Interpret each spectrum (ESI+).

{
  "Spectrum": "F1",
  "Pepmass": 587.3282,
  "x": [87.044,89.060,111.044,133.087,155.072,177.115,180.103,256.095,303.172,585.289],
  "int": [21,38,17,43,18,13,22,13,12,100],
  "ion": ["C4H7O2+","C4H9O2+","C6H7O2+","C6H13O3+","C8H11O3+","","","","",""]
}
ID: Ion formula probably C26H51O14+. This scan alone may not settle the call. Retention time: 3.4 min.
Structure candidates for C26H50O14 [M+H]+, most likely first: O=C(CCCCC(=O)OCCOCCOCCOCCOCCO)OCCOCCOCCOCCOCCO (in silico): 6% | O=C(O)CCCCC(=O)OCCOCCOCCOCCOCCOCCOCCOCCOCCOCCO: 4% | other: 90%

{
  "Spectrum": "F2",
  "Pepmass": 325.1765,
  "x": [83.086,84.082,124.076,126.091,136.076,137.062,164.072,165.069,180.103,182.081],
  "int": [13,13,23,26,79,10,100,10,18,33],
  "ion": ["C6H11+","C5H10N+","C7H10NO+","C7H12NO+","C8H10NO+","","C9H10NO2+","C13H9+","","C9H12NO3+"]
}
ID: Ion formula probably C16H25N2O5+. The call may need more than this one scan. Retention time: 3.3 min.

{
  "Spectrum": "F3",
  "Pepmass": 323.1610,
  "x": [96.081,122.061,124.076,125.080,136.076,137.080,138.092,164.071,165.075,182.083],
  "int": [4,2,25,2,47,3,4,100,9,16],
  "ion": ["","","C7H10NO+","","C8H10NO+","","C8H12NO+","C9H10NO2+","","C9H12NO3+"]
}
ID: Ion formula probably C16H23N2O5+. Retention time: 3.3 min.

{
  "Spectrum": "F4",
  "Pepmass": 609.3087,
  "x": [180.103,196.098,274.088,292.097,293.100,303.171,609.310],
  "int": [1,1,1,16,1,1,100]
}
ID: Ion C26H50NaO14+, likely [M+Na]+ of C26H50O14; structure open. This ion alone may not settle the call. Retention time: 3.3 min.

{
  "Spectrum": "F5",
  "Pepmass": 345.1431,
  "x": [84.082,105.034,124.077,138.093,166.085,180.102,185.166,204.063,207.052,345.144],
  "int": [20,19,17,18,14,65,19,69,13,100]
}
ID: Fragments with one fitting formula: 138.093 C8H12NO+, 124.077 C7H10NO+, 84.082 C5H10N+. Retention time: 3.3 min.

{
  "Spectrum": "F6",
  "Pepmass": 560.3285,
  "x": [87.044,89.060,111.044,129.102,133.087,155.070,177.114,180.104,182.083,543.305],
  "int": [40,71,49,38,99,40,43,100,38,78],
  "ion": ["C4H7O2+","C4H9O2+","C6H7O2+","","C6H13O3+","C8H11O3+","","","C9H12NO3+","C24H47O13+"]
}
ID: Ion formula C24H50NO13+; adduct and structure open. This scan alone may not settle the call. Retention time: 3.3 min.

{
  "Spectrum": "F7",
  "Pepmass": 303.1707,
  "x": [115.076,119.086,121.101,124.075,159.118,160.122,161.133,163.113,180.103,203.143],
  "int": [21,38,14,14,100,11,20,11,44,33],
  "ion": ["C6H11O2+","C9H11+","C9H13+","C7H10NO+","C12H15+","","C12H17+","C11H15O+","","C14H19O+"]
}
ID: Ion formula probably C17H23N2O3+. This scan alone may not settle the call. Retention time: 3.3 min.

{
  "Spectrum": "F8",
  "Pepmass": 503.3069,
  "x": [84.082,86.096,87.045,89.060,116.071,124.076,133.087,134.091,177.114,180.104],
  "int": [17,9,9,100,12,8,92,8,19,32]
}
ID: Fragments with one fitting formula: 116.071 C5H10NO2+, 89.060 C4H9O2+, 87.045 C4H7O2+, 86.096 C5H12N+, 84.082 C5H10N+. Retention time: 3.3 min.

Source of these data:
Organism: Homo sapiens
MS platform: maXis
Preparation in this study: Fecal extracts analysed by C18 reversed-phase UHPLC with positive-mode LC-MS/MS on a Bruker maXis Impact.
Time: post supplementation
Treatment: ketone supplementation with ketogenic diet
Material: feces
Method: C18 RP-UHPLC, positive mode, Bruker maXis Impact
Project: OSU - STAK - Human Fecal Samples - Ketone Supplementation
Tags: fecal, ketone, human
